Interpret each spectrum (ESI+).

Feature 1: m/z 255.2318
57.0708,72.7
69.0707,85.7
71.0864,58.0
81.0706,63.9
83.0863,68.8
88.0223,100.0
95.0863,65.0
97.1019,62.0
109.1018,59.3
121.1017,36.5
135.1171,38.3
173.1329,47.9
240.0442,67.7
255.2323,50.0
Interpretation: Ion formula C16H31O2+; adduct and structure open. Class: Fatty Acyls. Confidence 1.00. RT 1962 s.
Peak formulas, by exact mass: 255.2323: C16H31O2+ precursor; 135.1171: C10H15+; 121.1017: C9H13+; 109.1018: C8H13+; 97.1019: C7H13+; 95.0863: C7H11+; 83.0863: C6H11+; 81.0706: C6H9+; 71.0864: C5H11+; 69.0707: C5H9+; 57.0708: C4H9+

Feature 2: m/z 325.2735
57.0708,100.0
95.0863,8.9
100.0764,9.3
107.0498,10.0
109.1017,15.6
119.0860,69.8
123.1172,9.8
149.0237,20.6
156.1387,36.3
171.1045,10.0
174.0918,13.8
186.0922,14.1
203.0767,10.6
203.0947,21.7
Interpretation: Ion C20H37O3+, likely [M+H]+ of C20H36O3; structure open. Confidence 0.81. RT 1962 s.
Peak formulas, by exact mass: 123.1172: C9H15+; 119.0860: C9H11+; 109.1017: C8H13+; 107.0498: C7H7O+; 95.0863: C7H11+; 57.0708: C4H9+

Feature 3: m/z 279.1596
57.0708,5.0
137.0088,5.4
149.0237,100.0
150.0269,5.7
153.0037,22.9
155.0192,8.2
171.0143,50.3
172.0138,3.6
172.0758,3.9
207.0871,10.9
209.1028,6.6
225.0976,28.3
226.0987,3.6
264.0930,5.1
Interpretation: Ion C16H23O4+, likely [M+H]+ of C16H22O4; structure open. Much of the strong signal is not assigned to this ion. RT 1963 s.

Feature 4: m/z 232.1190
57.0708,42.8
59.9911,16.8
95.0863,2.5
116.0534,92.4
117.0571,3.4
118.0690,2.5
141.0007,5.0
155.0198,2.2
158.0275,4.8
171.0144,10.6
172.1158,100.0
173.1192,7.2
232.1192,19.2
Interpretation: Best ion formula, uncertain: C11H22NS2+. Confidence 0.64. RT 1963 s.
Peak formulas, by exact mass: 232.1192: C11H22NS2+ precursor; 172.1158: C9H18NS+ loss of C2H4S; 116.0534: C5H10NS+; 59.9911: CH2NS+; 57.0708: C4H9+
Ranked candidates for C11H21NS2 [M+H]+: ethenyl N,N-dibutylcarbamodithioate, C=CSC(=S)N(CCCC)CCCC: 0.21; something else: 0.79

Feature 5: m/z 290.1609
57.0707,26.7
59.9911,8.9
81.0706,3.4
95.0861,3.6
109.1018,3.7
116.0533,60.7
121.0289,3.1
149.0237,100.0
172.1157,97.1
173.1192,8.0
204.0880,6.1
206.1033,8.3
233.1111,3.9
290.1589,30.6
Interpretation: Ion C14H28NOS2+, likely [M+H]+ of C14H27NOS2; structure open. Confidence 0.71. RT 1963 s.
Peak formulas, by exact mass: 290.1589: C14H28NOS2+ precursor; 206.1033: C9H20NS2+ loss of C5H8O; 204.0880: C9H18NS2+ loss of C5H10O; 172.1157: C9H18NS+; 116.0533: C5H10NS+; 59.9911: CH2NS+; 57.0707: C4H9+

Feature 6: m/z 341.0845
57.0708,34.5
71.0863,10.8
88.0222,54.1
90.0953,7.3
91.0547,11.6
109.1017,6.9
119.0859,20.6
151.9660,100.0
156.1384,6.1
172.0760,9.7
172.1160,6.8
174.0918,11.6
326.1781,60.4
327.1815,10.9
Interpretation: Fragments with one fitting formula: 119.0859 C9H11+, 109.1017 C8H13+, 91.0547 C7H7+, 71.0863 C5H11+, 57.0708 C4H9+. Formula: undetermined. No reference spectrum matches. RT 1963 s.

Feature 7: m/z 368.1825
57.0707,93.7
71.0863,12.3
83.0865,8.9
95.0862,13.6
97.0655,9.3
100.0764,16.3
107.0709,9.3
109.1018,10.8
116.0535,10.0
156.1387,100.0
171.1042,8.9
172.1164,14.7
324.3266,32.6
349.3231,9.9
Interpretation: Fragments with one fitting formula: 109.1018 C8H13+, 107.0709 C4H11O3+, 100.0764 C5H10NO+, 97.0655 C6H9O+, 95.0862 C7H11+, 83.0865 C6H11+, 71.0863 C5H11+, 57.0707 C4H9+. Formula: undetermined. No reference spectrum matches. RT 1964 s.

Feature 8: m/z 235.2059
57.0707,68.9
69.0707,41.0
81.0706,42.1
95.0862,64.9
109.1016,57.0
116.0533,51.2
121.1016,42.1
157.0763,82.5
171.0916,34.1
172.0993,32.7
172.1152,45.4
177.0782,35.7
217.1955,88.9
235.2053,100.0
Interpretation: Mass differences fit H2O to 217.1955. Fragments with one fitting formula: 121.1016 C9H13+, 109.1016 C8H13+, 95.0862 C7H11+, 81.0706 C6H9+, 69.0707 C5H9+, 57.0707 C4H9+. Formula: undetermined. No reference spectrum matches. RT 1964 s.

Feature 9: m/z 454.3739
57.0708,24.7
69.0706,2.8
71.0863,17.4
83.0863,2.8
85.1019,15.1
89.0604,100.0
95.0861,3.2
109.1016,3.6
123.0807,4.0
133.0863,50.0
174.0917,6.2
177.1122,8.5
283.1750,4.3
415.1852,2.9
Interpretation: Tentatively CCCCCCCCCCCOCCOCCOCCOCCOCCOCCO or a related isomer (C23H48O7, [M+NH4]+). Class: Organooxygen compounds. Confidence 0.53. RT 1964 s.
Peak formulas, by exact mass: 177.1122: C8H17O4+; 133.0863: C6H13O3+; 123.0807: C8H11O+; 89.0604: C4H9O2+; 85.1019: C6H13+; 71.0863: C5H11+; 57.0708: C4H9+
Ranked candidates for C23H48O7 [M+NH4]+: CCCCCCCCCCCOCCOCCOCCOCCOCCOCCO: 0.38; something else: 0.62

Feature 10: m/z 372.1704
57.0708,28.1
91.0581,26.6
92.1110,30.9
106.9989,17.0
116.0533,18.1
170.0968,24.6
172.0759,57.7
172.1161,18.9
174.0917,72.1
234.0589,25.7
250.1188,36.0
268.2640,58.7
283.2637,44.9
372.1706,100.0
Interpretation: Fragments with one fitting formula: 57.0708 C4H9+. Formula: undetermined. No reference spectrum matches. RT 1964 s.

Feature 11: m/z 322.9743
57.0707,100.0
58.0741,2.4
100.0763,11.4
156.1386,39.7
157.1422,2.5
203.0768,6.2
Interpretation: Ion formula C14H8N2NaS3+; adduct and structure open. This ion alone may not settle the call. Much of the strong signal is not assigned to this ion. RT 1964 s.

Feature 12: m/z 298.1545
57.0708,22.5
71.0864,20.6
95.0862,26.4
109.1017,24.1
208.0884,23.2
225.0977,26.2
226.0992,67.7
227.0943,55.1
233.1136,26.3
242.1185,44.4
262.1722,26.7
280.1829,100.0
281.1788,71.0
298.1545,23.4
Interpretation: Fragments with one fitting formula: 109.1017 C8H13+, 95.0862 C7H11+, 71.0864 C5H11+, 57.0708 C4H9+. Formula: undetermined. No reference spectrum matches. RT 1965 s.

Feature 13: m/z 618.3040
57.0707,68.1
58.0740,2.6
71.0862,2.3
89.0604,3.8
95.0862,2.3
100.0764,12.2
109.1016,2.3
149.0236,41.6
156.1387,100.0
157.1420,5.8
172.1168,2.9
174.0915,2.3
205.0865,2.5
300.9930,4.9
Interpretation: Fragments with one fitting formula: 100.0764 C5H10NO+, 57.0707 C4H9+. Formula: undetermined. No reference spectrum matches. RT 1965 s.

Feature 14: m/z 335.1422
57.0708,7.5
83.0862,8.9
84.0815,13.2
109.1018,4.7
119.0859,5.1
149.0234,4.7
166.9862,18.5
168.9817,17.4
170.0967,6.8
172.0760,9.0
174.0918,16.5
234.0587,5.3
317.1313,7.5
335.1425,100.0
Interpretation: Probably not a sample metabolite as such: calcium adduct ion, CaC11H27N4O3S+. Confidence 0.53. RT 1965 s.

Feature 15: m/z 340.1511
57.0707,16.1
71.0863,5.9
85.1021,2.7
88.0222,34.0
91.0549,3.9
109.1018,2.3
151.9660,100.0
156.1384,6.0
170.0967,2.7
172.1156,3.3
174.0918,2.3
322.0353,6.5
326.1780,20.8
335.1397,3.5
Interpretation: Fragments with one fitting formula: 71.0863 C5H11+, 57.0707 C4H9+. Formula: undetermined. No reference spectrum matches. RT 1966 s.

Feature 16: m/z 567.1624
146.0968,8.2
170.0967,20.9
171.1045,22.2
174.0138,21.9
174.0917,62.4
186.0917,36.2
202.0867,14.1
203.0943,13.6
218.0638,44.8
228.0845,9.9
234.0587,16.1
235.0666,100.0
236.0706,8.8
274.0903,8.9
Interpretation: Fragments with one fitting formula: 146.0968 C10H12N+. Formula: undetermined. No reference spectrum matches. RT 1966 s.

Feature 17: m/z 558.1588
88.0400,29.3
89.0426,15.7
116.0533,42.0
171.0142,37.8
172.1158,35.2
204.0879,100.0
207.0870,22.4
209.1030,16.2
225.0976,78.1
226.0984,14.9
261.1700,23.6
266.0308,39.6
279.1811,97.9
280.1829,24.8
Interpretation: Fragments with one fitting formula: 88.0400 C3H6NO2+. Formula candidates: C31H28NO7S+, score 0.20; C23H32N3O9S2+, score 0.16. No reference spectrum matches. RT 1966 s.

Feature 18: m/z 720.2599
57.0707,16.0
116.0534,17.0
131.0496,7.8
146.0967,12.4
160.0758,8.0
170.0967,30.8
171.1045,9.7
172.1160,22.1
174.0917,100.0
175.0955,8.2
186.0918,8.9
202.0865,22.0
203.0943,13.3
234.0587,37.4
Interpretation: Fragments with one fitting formula: 146.0967 C10H12N+, 57.0707 C4H9+. Formula: undetermined. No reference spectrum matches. RT 1967 s.

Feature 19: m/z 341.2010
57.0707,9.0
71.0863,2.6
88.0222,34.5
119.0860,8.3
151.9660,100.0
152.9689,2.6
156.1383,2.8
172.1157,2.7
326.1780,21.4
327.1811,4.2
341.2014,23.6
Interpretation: Best ion formula, uncertain: C24H25N2+. This ion alone may not settle the call. Much of the strong signal is not assigned to this ion. RT 1967 s.

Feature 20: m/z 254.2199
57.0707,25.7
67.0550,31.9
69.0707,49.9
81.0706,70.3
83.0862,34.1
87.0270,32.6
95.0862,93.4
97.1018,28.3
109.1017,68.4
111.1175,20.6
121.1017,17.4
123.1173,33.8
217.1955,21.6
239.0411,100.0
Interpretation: Fragments with one fitting formula: 57.0707 C4H9+. Formula: undetermined. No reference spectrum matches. RT 1967 s.

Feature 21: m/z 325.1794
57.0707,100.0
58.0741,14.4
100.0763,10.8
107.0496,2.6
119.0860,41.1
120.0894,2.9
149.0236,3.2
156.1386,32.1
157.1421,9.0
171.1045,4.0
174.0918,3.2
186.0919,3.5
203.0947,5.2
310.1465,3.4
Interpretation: Fragments with one fitting formula: 119.0860 C9H11+, 100.0763 C5H10NO+, 57.0707 C4H9+. Formula candidates: C16H26ClN4O+, score 0.11. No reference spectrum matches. RT 1967 s.

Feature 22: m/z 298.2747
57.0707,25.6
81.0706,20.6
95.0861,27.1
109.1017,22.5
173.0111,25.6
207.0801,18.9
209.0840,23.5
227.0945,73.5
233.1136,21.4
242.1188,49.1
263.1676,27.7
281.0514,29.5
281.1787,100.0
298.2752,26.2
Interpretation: Ion C18H36NO2+, likely [M+NH4]+ of C18H32O2; structure open. Much of the strong signal is not assigned to this ion. RT 1968 s.

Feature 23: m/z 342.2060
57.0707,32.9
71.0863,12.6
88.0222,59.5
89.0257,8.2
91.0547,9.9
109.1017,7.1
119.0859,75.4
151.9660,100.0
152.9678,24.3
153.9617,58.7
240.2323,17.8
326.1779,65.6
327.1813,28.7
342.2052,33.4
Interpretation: Fragments with one fitting formula: 119.0859 C9H11+, 109.1017 C8H13+, 91.0547 C7H7+, 71.0863 C5H11+, 57.0707 C4H9+. Formula: undetermined. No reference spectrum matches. RT 1968 s.

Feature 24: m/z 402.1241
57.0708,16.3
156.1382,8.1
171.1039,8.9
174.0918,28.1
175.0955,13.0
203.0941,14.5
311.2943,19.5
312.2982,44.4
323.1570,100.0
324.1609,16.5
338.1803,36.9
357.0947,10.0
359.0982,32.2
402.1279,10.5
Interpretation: Fragments with one fitting formula: 57.0708 C4H9+. Formula: undetermined. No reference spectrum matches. RT 1968 s.

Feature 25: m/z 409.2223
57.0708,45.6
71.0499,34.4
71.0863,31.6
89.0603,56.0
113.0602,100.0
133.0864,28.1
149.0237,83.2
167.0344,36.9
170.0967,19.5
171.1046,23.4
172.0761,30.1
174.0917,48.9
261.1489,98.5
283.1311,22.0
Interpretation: Best ion formula, uncertain: C22H33O7+. Confidence 0.60. RT 1969 s.
Peak formulas, by exact mass: 261.1489: C16H21O3+; 167.0344: C8H7O4+; 149.0237: C8H5O3+; 133.0864: C6H13O3+; 113.0602: C6H9O2+; 89.0603: C4H9O2+; 71.0863: C5H11+; 71.0499: C4H7O+; 57.0708: C4H9+

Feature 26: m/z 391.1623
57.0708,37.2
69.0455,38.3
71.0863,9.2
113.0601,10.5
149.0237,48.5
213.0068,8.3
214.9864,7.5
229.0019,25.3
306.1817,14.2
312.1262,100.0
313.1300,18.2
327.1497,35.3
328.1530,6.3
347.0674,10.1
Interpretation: Fragments with one fitting formula: 113.0601 C6H9O2+, 71.0863 C5H11+, 69.0455 C3H5N2+, 57.0708 C4H9+. Formula: undetermined. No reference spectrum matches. RT 1969 s.

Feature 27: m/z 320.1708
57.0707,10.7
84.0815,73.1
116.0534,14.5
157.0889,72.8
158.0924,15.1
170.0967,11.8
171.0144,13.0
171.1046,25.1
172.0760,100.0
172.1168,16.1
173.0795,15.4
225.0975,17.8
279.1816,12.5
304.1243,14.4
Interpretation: Formula candidates: C14H26NO7+, score 0.56. If C14H26NO7+: fragments: 225.0975 C8H17O7+, 172.0760 C11H10NO+, 57.0707 C4H9+. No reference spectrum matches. RT 1969 s.

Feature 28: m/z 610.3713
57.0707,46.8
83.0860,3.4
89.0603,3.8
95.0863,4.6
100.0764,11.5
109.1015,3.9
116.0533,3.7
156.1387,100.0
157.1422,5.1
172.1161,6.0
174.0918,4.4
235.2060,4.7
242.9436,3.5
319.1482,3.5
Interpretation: Fragments with one fitting formula: 100.0764 C5H10NO+, 57.0707 C4H9+. Formula: undetermined. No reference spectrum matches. RT 1969 s.

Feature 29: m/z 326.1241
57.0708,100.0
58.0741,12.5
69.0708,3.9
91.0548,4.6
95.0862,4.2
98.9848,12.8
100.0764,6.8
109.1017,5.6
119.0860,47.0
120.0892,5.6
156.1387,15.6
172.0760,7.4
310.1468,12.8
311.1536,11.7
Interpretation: Formula candidates: C15H20NO7+, score 0.53. If C15H20NO7+: fragments: 172.0760 C11H10NO+, 119.0860 C9H11+, 109.1017 C8H13+, 95.0862 C7H11+, 91.0548 C7H7+, 57.0708 C4H9+. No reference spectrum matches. RT 1969 s.

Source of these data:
Source given for the study: environmental samples
Material: fracking fluid
Method: amino acid targeted analysis
Title: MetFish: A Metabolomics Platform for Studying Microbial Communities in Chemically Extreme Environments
